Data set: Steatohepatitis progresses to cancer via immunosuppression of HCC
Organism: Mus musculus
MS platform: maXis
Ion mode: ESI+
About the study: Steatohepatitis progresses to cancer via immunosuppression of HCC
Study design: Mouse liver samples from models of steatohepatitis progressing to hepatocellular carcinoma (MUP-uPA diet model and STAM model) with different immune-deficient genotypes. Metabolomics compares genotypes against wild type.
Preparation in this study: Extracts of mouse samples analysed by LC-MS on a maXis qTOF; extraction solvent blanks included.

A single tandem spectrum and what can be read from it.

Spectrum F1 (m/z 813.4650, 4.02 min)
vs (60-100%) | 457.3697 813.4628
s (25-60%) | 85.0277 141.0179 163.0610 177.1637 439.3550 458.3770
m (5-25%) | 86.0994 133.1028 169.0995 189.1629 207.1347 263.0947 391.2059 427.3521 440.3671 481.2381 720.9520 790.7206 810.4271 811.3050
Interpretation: Best ion formula, uncertain: C42H69O15+.
